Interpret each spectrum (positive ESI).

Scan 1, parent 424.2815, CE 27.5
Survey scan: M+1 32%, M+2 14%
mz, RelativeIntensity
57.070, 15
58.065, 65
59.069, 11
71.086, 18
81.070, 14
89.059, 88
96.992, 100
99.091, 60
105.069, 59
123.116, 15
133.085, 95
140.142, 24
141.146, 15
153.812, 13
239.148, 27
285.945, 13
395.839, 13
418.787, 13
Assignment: Formula candidates: C20H43NO6P+, score 0.62. The first would be C20H42NO6P as [M+H]+. If C20H43NO6P+: fragments: 140.142 C9H18N+, 133.085 C6H13O3+, 123.116 C9H15+, 105.069 C8H9+, 96.992 C4HO3+, 89.059 C4H9O2+, 81.070 C6H9+, 71.086 C5H11+, 58.065 C3H8N+, 57.070 C4H9+. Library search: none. RT 498 s.

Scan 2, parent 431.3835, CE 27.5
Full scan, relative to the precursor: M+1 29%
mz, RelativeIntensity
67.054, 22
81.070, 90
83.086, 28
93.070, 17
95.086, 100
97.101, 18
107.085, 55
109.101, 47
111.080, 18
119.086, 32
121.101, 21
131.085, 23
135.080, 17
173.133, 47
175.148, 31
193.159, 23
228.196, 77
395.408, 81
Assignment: Neutral losses: HCl to 395.408. Low-mass fragments fit 173.133 C13H17+, 135.080 C9H11O+, 131.085 C10H11+, 121.101 C9H13+, 119.086 C9H11+, 109.101 C8H13+, 107.085 C8H11+, 97.101 C7H13+, 95.086 C7H11+, 93.070 C7H9+, 83.086 C6H11+, 81.070 C6H9+, 67.054 C5H7+. No formula scored well. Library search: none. RT 498 s.

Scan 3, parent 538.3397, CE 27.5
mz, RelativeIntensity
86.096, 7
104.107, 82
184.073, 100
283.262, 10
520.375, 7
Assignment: Low-mass fragments fit 104.107 C5H14NO+, 86.096 C5H12N+. Often a marker: 104.107 (choline); isomers are possible. No formula scored well. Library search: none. The spectrum may be mixed. RT 496 s.

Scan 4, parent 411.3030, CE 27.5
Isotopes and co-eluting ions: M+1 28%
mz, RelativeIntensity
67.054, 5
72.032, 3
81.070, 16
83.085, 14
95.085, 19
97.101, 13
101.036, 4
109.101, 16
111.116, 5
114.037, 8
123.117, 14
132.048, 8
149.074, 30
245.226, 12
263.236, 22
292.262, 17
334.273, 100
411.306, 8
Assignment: Low-mass fragments fit 123.117 C9H15+, 111.116 C8H15+, 109.101 C8H13+, 97.101 C7H13+, 95.085 C7H11+, 83.085 C6H11+, 81.070 C6H9+. Formula candidates: C23H43N2O2S+, score 0.21. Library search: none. RT 500 s.

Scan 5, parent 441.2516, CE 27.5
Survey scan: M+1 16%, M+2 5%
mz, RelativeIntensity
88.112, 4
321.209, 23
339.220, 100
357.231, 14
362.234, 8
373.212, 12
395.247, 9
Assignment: Formula candidates: C21H37N4O4S+, score 0.43. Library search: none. RT 497 s.

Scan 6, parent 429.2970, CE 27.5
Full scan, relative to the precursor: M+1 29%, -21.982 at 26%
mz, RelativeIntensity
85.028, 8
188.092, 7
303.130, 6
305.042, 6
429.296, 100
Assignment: Best ion formula, uncertain: C22H46KO5+. Another ion of the same compound would help confirm this. RT 495 s.

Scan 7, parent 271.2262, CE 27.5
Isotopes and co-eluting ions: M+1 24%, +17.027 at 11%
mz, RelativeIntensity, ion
67.054, 13, C5H7+
69.070, 14, C5H9+
81.070, 27, C6H9+
83.085, 39, C6H11+
95.085, 68, C7H11+
97.101, 33, C7H13+
109.101, 57, C8H13+
111.080, 13, C7H11O+
119.085, 13, C9H11+
133.101, 17, C10H13+
137.096, 12, C9H13O+
147.116, 16, C11H15+
151.148, 16, C11H19+
175.148, 100, C13H19+ loss of C3H12O3
176.151, 15, 
193.158, 54, C13H21O+ loss of C3H10O2
194.162, 14, 
211.169, 19, C13H23O2+ loss of C3H8O
Assignment: Likely formula C16H30O3 ([M+H]+, ion C16H31O3+). Confidence 0.86. RT 500 s.

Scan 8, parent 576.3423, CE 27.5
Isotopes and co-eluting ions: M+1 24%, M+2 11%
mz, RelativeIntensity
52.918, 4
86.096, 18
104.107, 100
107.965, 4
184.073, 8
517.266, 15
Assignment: Low-mass fragments fit 104.107 C5H14NO+, 86.096 C5H12N+. Often a marker: 104.107 (choline); isomers are possible. No formula scored well. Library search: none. RT 499 s.

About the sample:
Acquired on: Thermo Q Exactive Orbitrap
Study design: Heart lipidomics of wild type and CHCHD10 S55L heterozygous knock-in mice fed a control or high fat diet from in utero until 75 days. The study tests how high fat diet alters the heart lipid profile in mutant versus wild type mice.
Run type: pooled QC
Method: positive mode
Sample metadata: treatment: Control Diet; sample source: Heart; chromatography: Reversed phase; Imtakt Cadenza CD-C18 (150 x 2.1mm, 3um)
Project: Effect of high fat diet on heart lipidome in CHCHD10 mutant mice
